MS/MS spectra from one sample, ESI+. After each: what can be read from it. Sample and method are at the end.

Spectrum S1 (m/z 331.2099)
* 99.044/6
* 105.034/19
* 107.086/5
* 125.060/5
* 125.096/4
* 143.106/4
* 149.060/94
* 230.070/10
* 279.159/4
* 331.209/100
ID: Ion formula probably C15H32NaO6+. Another ion of the same compound would help confirm this. Eluted at 2.4 min.

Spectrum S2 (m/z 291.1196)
* 80.948/6
* 81.070/7 C6H9+
* 97.065/6 C6H9O+
* 99.044/7 C5H7O2+
* 101.060/8 C5H9O2+
* 105.034/7 C7H5O+
* 125.096/7 C8H13O+
* 197.012/13
* 233.079/13 C11H14NaO4+ (loss of C3H6O)
* 291.120/100 C14H20NaO5+ precursor
ID: Ion formula probably C14H20NaO5+. Eluted at 2.4 min.
Structure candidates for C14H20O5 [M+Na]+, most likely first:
CCCCCc1oc(CCC(=O)O)c(C(=O)O)c1C (0.38)
something else (0.62)

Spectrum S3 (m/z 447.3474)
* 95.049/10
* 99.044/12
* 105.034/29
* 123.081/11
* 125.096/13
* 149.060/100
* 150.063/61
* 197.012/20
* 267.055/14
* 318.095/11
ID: Low-mass fragments fit 125.096 C8H13O+, 123.081 C8H11O+, 99.044 C5H7O2+. Eluted at 2.5 min.

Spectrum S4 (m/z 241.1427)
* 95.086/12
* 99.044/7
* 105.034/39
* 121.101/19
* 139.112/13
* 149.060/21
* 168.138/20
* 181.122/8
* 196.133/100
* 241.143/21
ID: Ion formula probably C13H21O4+. Much of the strong signal is not assigned to this ion. Eluted at 2.5 min.

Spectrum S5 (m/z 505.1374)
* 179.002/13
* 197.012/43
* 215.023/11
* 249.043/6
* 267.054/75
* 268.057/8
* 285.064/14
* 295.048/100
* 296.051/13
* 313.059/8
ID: Formula candidates: C21H29O12S+, score 0.39; C24H26ClN2O8+, score 0.17. Eluted at 2.5 min.

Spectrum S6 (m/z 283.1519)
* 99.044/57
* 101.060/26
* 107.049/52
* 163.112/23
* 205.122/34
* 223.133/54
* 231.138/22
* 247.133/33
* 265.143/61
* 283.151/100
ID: Low-mass fragments fit 101.060 C5H9O2+, 99.044 C5H7O2+. Eluted at 2.5 min.

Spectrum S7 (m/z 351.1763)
* 109.065/2
* 123.042/2
* 235.094/100 C11H16NaO4+
* 236.098/13
* 251.125/3
* 277.104/10 C13H18NaO5+ (loss of C4H10O)
* 293.135/20 C14H22NaO5+ (loss of C3H6O)
* 294.139/3
* 333.204/4
* 351.177/50 C17H28NaO6+ precursor
ID: Ion formula probably C17H28NaO6+. This scan alone may not settle the call. Eluted at 2.5 min.

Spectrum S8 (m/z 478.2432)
* 85.029/59 C4H5O2+
* 97.028/16 C5H5O2+
* 107.049/30 C7H7O+
* 127.039/16 C6H7O3+
* 133.065/29 C9H9O+
* 145.050/25 C6H9O4+
* 187.112/17 C13H15O+
* 211.075/35 C14H11O2+
* 281.153/100 C19H21O2+
* 282.157/20
ID: [M+NH4]+ of C25H32O8; a weak lead is Aceroside I, OCC1OC(Oc2ccc3cc2Oc2ccc(cc2)CCC(O)CCCC3)C(O)C(O)C1O or something close to it. Eluted at 2.5 min.
Structure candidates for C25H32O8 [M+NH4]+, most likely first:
Aceroside I, OCC1OC(Oc2ccc3cc2Oc2ccc(cc2)CCC(O)CCCC3)C(O)C(O)C1O (0.20)
Aceroside B1, OCC1OC(Oc2ccc3cc2Oc2ccc(cc2)CCCCC(O)CC3)C(O)C(O)C1O (0.10)
OCC1OC(Oc2cc3ccc2Oc2ccc(cc2)CCC(O)CCCC3)C(O)C(O)C1O (0.03)
something else (0.67)

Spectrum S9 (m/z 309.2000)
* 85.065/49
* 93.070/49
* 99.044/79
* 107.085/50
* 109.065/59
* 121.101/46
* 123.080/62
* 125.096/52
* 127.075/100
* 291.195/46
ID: Low-mass fragments fit 125.096 C8H13O+, 123.080 C8H11O+, 121.101 C9H13+, 109.065 C7H9O+, 107.085 C8H11+, 99.044 C5H7O2+, 93.070 C7H9+, 85.065 C5H9O+. Eluted at 2.5 min.

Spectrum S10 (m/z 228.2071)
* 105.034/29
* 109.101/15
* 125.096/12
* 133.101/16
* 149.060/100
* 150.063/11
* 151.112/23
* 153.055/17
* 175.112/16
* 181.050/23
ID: Ion formula probably C12H26N3O+. This scan alone may not settle the call. Much of the strong signal is not assigned to this ion. Eluted at 2.5 min.

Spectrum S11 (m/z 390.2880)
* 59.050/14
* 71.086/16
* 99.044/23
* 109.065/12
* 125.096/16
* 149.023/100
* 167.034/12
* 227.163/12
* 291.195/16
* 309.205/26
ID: Low-mass fragments fit 125.096 C8H13O+, 109.065 C7H9O+, 99.044 C5H7O2+, 71.086 C5H11+, 59.050 C3H7O+. Eluted at 2.5 min.

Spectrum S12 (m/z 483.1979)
* 73.029/34 C3H5O2+
* 87.044/46 C4H7O2+
* 89.060/52 C4H9O2+
* 123.042/20 C5H8NaO2+
* 133.086/35 C6H13O3+
* 140.068/13
* 177.111/11 C8H17O4+
* 251.126/7 C12H20NaO4+
* 267.122/8
* 483.199/100 C25H32NaO8+ precursor
ID: [M+Na]+ of C25H32O8; a weak lead is Aceroside I, OCC1OC(Oc2ccc3cc2Oc2ccc(cc2)CCC(O)CCCC3)C(O)C(O)C1O or something close to it. Another ion of the same compound would help confirm this. Eluted at 2.5 min.

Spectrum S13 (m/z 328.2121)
* 59.050/100 C3H7O+
* 71.049/44 C4H7O+
* 95.086/65 C7H11+
* 99.044/56 C5H7O2+
* 107.086/70 C8H11+
* 123.080/40 C8H11O+
* 125.060/33 C7H9O2+
* 125.096/71 C8H13O+
* 127.112/32 C8H15O+
* 143.107/39 C8H15O2+
ID: Ion formula probably C17H30NO5+. Another ion of the same compound would help confirm this. Eluted at 2.5 min.

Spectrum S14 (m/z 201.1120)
* 57.034/7 C3H5O+
* 81.070/15 C6H9+
* 85.029/9 C4H5O2+
* 95.086/28 C7H11+
* 99.044/6 C5H7O2+
* 113.096/100 C7H13O+ (loss of C3H4O3)
* 114.099/8
* 123.080/20 C8H11O+ (loss of C2H6O3)
* 141.091/53 C8H13O2+ (loss of C2H4O2)
* 142.094/5
ID: Ion C10H17O4+, likely [M+H]+ of C10H16O4; structure open. Eluted at 2.5 min.

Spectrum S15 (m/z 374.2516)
* 59.050/14 C3H7O+
* 71.049/13 C4H7O+
* 99.044/36 C5H7O2+
* 107.086/16 C8H11+
* 125.096/27 C8H13O+
* 143.107/19 C8H15O2+
* 153.091/13 C9H13O2+
* 293.211/13 C18H29O3+ (loss of CH7NO3)
* 333.063/100
* 334.065/17
ID: Ion C19H36NO6+, likely [M+NH4]+ of C19H32O6; structure open. Eluted at 2.6 min.

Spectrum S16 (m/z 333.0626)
* 105.033/2 C7H5O+
* 125.096/3 C8H13O+
* 137.060/1 C8H9O2+
* 149.060/23 C9H9O2+
* 150.063/3
* 167.070/2 C9H11O3+
* 183.102/2
* 269.175/2
* 279.195/2
* 333.063/100 C12H14N4NaO4S+ precursor
ID: Tentatively Sulfadimethoxine, COc1cc(NS(=O)(=O)c2ccc(N)cc2)nc(OC)n1 (C12H14N4O4S, [M+Na]+). Another ion of the same compound would help confirm this. Eluted at 2.6 min.

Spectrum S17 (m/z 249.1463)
* 95.086/2 C7H11+
* 107.086/3 C8H11+
* 129.052/14 C4H10NaO3+
* 145.101/2 C11H13+
* 161.096/3 C11H13O+ (loss of C2H9NaO2)
* 191.106/2
* 231.063/3
* 231.138/2
* 232.133/6
* 249.146/100 C13H22NaO3+ precursor
ID: Ion C13H22NaO3+, likely [M+Na]+ of C13H22O3; structure open. This scan alone may not settle the call. Eluted at 2.6 min.

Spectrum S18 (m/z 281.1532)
* 99.044/7 C5H7O2+
* 197.060/26 C13H9O2+ (loss of C6H12)
* 199.075/12 C13H11O2+ (loss of C6H10)
* 211.075/100 C14H11O2+ (loss of C5H10)
* 212.079/15
* 225.091/29 C15H13O2+ (loss of C4H8)
* 239.107/9 C16H15O2+ (loss of C3H6)
* 259.085/13
* 277.096/6
* 281.154/50 C19H21O2+ precursor
ID: Ion C19H21O2+, likely [M+H]+ of C19H20O2; structure open. Eluted at 2.6 min.
Structure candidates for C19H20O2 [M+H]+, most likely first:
Oc1ccc2cc1-c1cc(ccc1O)CCCC=CCC2 (in silico) (0.07)
Oc1ccc2cc1Oc1ccc(cc1)CCCC=CCC2 (0.04)
something else (0.89)

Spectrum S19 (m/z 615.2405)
* 69.034/13 C4H5O+
* 85.029/8 C4H5O2+
* 97.028/11 C5H5O2+
* 107.049/39 C7H7O+
* 108.052/12
* 115.039/14 C5H7O3+
* 121.029/16 C7H5O2+
* 284.172/9
* 335.095/9 C11H20NaO10+
* 615.241/100 C30H40NaO12+ precursor
ID: Ion C30H40NaO12+, likely [M+Na]+ of C30H40O12; structure open. Eluted at 2.6 min.

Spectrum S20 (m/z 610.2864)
* 97.028/15 C5H5O2+
* 107.049/10 C7H7O+
* 115.039/22 C5H7O3+
* 133.050/15 C5H9O4+
* 211.075/32 C14H11O2+
* 281.153/100 C19H21O2+
* 282.157/19
* 299.164/10 C19H23O3+
* 305.153/20 C21H21O2+
* 347.164/17
ID: [M+NH4]+ of C30H40O12; a weak lead is Aceroside III, OCC1(O)COC(OCC2OC(OC3CCCCc4ccc(O)c(c4)Oc4ccc(cc4)CC3)C(O)C(O)C2O)C1O or something close to it. Eluted at 2.6 min.
Structure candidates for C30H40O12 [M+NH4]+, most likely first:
Aceroside III, OCC1(O)COC(OCC2OC(OC3CCCCc4ccc(O)c(c4)Oc4ccc(cc4)CC3)C(O)C(O)C2O)C1O (0.34)
OCC1(O)COC(OCC2OC(OC3CCCCc4ccc(O)c(c4)Oc4cccc(c4)CC3)C(O)C(O)C2O)C1O (0.13)
something else (0.53)

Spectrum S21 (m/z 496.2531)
* 89.060/16 C4H9O2+
* 107.049/64 C7H7O+
* 123.044/100 C7H7O2+
* 133.065/8 C9H9O+
* 133.086/11 C6H13O3+
* 147.081/10 C10H11O+
* 187.111/11 C13H15O+
* 189.127/28 C13H17O+
* 299.164/69 C19H23O3+
* 300.167/14
ID: Ion C25H38NO9+, likely [M+NH4]+ of C25H34O9; structure open. Eluted at 2.6 min.

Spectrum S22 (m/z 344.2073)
* 59.050/81 C3H7O+
* 99.044/25 C5H7O2+
* 105.034/21 C7H5O+
* 145.065/18 C10H9O+
* 163.075/31 C10H11O2+
* 221.117/100
* 233.154/20 C15H21O2+
* 239.128/34 C13H19O4+
* 265.143/17 C15H21O4+ (loss of C2H9NO2)
* 291.195/24
ID: Ion C17H30NO6+, likely [M+NH4]+ of C17H26O6; structure open. This scan alone may not settle the call. Eluted at 2.6 min.

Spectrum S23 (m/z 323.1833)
* 99.044/6 C5H7O2+
* 101.060/7 C5H9O2+
* 109.065/4 C7H9O+
* 123.080/5 C8H11O+
* 153.091/4 C9H13O2+
* 163.112/4 C11H15O+
* 249.146/21 C13H22NaO3+ (loss of C3H6O2)
* 287.164/4
* 305.173/8 C16H26NaO4+ (loss of H2O)
* 323.182/100 C16H28NaO5+ precursor
ID: Ion C16H28NaO5+, likely [M+Na]+ of C16H28O5; structure open. Another ion of the same compound would help confirm this. Eluted at 2.6 min.

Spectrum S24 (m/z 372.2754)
* 99.044/55 C5H7O2+
* 111.044/22 C6H7O2+
* 125.096/31 C8H13O+
* 135.080/47 C9H11O+
* 143.107/26 C8H15O2+
* 147.117/42 C11H15+
* 149.060/23 C9H9O2+
* 215.143/25
* 273.185/86 C18H25O2+ (loss of C2H13NO3)
* 291.195/100 C18H27O3+ (loss of C2H11NO2)
ID: Ion C20H38NO5+, likely [M+NH4]+ of C20H34O5; structure open. This scan alone may not settle the call. Eluted at 2.6 min.

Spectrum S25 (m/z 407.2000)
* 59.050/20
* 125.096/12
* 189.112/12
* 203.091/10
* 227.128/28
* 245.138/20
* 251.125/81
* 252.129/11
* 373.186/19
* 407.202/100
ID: Low-mass fragments fit 125.096 C8H13O+, 59.050 C3H7O+. Eluted at 2.6 min.

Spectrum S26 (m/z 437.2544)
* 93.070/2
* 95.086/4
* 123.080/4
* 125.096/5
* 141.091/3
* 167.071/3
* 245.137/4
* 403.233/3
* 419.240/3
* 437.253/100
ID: Ion formula probably C24H38NO4S+. The selected precursor is its M+1 isotope peak. Eluted at 2.7 min.

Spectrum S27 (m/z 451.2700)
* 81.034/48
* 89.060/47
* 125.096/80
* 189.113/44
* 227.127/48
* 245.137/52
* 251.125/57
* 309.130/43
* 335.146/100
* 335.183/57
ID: Low-mass fragments fit 125.096 C8H13O+, 89.060 C4H9O2+, 81.034 C5H5O+. Eluted at 2.7 min.

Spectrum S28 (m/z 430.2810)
* 99.044/100 C5H7O2+
* 109.065/51 C7H9O+
* 123.080/47 C8H11O+
* 125.096/60 C8H13O+
* 127.075/39 C7H11O2+
* 165.091/57 C10H13O2+
* 183.102/62 C10H15O3+
* 189.112/31 C9H17O4+
* 349.201/50 C20H29O5+ (loss of C2H11NO2)
* 367.211/34 C20H31O6+ (loss of C2H9NO)
ID: Ion C22H40NO7+, likely [M+NH4]+ of C22H36O7; structure open. This scan alone may not settle the call. Eluted at 2.7 min.

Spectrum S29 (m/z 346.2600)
* 123.080/68 C8H11O+
* 125.060/52 C7H9O2+
* 125.096/60 C8H13O+
* 149.060/100 C9H9O2+
* 151.076/58 C9H11O2+
* 155.107/52 C9H15O2+
* 251.164/76 C15H23O3+ (loss of C3H13NO2)
* 275.200/60 C18H27O2+ (loss of H9NO3)
* 293.211/53 C18H29O3+ (loss of 2 H2O + NH3)
* 311.221/79 C18H31O4+ (loss of H2O + NH3)
ID: Ion formula probably C18H36NO5+. This scan alone may not settle the call. Eluted at 2.7 min.

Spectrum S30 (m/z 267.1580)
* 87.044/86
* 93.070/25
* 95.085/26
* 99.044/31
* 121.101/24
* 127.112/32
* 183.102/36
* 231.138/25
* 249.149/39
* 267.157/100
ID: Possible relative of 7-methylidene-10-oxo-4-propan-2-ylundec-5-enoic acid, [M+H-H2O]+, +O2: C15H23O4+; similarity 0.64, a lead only. Formula candidates: C15H23O4+, score 0.87. Assuming C15H23O4+: fragment formulas: 249.149 C15H21O3+, 231.138 C15H19O2+, 183.102 C10H15O3+, 127.112 C8H15O+, 121.101 C9H13+, 99.044 C5H7O2+, 95.085 C7H11+, 93.070 C7H9+, 87.044 C4H7O2+. Mass differences fit H2O to 249.149, C6H10O4 to 121.101. Eluted at 2.7 min.

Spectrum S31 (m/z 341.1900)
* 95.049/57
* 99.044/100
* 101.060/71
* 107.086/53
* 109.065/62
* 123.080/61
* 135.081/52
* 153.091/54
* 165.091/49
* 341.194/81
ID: Formula candidates: C17H29N2O3S+, score 0.33. Low-mass fragments fit 135.081 C9H11O+, 123.080 C8H11O+, 109.065 C7H9O+, 107.086 C8H11+, 101.060 C5H9O2+, 99.044 C5H7O2+, 95.049 C6H7O+. Eluted at 2.7 min.

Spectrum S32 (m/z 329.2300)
* 95.086/42 C7H11+
* 107.086/36 C8H11+
* 123.080/54 C8H11O+
* 127.112/47 C8H15O+
* 141.091/38 C8H13O2+
* 155.107/52 C9H15O2+
* 163.076/39 C10H11O2+
* 164.079/36
* 209.117/100
* 295.189/82 C17H27O4+ (loss of CH6O)
ID: Ion C18H33O5+, likely [M+H]+ of C18H32O5; structure open. Eluted at 2.7 min.

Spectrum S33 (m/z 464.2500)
* 97.101/17 C7H13+
* 125.096/34 C8H13O+
* 139.075/89 C8H11O2+
* 167.070/62 C9H11O3+
* 189.112/25 C9H17O4+
* 227.128/100 C12H19O4+
* 241.107/28 C12H17O5+
* 245.138/60 C12H21O5+
* 411.201/29 C21H31O8+ (loss of 2 H2O + NH3)
* 429.211/37 C21H33O9+ (loss of H2O + NH3)
ID: Ion formula probably C21H38NO10+. Eluted at 2.7 min.

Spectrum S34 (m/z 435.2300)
* 83.086/8 C6H11+
* 95.086/8 C7H11+
* 123.080/16 C8H11O+
* 167.070/12 C9H11O3+
* 175.097/9
* 213.112/24
* 231.122/15
* 243.123/8
* 399.201/11
* 435.230/100 C26H36KO3+ precursor
ID: Ion formula probably C26H36KO3+. Another ion of the same compound would help confirm this. Eluted at 2.7 min.

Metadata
Source: Homo sapiens
MS platform: Q Exactive
Method: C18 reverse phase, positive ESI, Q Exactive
Material: arm skin swab
Time: day 4
Extract: ethanol-water (9:1)
